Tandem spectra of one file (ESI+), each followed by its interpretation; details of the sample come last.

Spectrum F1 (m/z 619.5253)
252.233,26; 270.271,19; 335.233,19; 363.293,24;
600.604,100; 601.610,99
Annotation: Reads as inorganic or metal-containing ion. Confidence 0.80. RT = 24.2 min

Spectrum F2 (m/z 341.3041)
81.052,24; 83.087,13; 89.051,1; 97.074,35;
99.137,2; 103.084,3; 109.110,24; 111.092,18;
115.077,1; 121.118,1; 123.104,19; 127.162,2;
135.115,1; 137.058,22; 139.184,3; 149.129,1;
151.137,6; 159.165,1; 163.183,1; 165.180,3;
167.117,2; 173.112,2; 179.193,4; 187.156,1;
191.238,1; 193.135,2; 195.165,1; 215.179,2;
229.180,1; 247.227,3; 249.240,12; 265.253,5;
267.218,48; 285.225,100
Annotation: The ion is C21H41O3+. This scan alone may not settle the call. Much of the strong signal is not assigned to this ion. RT = 25.0 min

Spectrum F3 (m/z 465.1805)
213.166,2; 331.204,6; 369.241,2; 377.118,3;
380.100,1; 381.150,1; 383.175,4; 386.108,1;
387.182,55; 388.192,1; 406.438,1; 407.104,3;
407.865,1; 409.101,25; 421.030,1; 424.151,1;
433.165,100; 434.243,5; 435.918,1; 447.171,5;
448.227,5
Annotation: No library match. Ranked ion formulas (unconfirmed): C29H25N2O4+ (score 0.85, explains 56%). Top candidate: [M+H]+ of C29H24N2O4. RT = 4.6 min

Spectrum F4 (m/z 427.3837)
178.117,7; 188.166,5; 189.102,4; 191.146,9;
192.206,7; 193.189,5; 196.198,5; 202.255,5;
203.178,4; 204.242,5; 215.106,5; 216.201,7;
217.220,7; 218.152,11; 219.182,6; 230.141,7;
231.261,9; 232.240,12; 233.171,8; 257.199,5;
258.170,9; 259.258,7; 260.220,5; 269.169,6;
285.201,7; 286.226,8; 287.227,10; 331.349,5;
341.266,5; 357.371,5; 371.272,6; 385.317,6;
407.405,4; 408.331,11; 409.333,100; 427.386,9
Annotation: Ion formula probably C30H49O+. The selected precursor is its M+2 isotope peak. RT = 12.8 min

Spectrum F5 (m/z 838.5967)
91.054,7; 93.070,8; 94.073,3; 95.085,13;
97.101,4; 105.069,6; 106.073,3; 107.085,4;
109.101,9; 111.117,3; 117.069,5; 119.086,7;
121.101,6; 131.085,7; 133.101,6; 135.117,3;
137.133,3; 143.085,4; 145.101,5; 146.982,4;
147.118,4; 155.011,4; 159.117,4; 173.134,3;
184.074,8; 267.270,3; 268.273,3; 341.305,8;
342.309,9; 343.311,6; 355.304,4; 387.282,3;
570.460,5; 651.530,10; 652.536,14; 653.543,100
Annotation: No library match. No formula scored well. By mass alone: 145.101 C11H13+, 133.101 C10H13+, 131.085 C10H11+, 121.101 C9H13+, 119.086 C9H11+, 109.101 C8H13+, 105.069 C8H9+, 95.085 C7H11+, 93.070 C7H9+, 91.054 C7H7+. RT = 16.9 min

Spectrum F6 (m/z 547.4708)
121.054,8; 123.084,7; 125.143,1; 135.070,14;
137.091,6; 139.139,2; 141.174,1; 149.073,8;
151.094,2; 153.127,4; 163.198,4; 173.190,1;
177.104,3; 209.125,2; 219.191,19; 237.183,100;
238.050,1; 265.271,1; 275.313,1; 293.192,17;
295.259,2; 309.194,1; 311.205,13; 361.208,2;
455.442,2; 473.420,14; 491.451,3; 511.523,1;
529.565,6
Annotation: The ion is C35H63O4+. This scan alone may not settle the call. RT = 23.9 min

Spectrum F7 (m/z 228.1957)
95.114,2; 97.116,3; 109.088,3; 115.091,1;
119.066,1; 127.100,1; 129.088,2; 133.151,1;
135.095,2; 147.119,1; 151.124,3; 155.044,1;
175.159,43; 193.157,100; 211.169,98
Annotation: The ion is C13H26NO2+. This scan alone may not settle the call. RT = 9.7 min

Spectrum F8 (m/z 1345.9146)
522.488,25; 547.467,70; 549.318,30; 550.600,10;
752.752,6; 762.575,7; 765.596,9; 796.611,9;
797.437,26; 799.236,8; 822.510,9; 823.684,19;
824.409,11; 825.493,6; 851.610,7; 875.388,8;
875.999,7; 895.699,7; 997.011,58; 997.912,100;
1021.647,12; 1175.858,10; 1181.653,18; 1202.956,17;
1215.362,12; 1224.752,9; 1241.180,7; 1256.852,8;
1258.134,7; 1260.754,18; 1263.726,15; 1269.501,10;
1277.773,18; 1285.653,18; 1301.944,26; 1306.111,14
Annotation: A weak lead: CL 64:4, C73H134O17P2, [M+H]+. RT = 23.9 min

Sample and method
Species: Homo sapiens
MS platform: LTQ Orbitrap Velos
Study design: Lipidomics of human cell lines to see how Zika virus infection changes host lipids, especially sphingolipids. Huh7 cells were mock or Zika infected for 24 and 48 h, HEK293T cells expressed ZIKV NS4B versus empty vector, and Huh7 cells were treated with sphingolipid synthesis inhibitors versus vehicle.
This injection: treatment: mock infection; method: positive ion mode lipidomics, LC-MS/MS; strain: Huh7 cell line; material: cultured cells (lipid extract); time: 48 h post infection
Project: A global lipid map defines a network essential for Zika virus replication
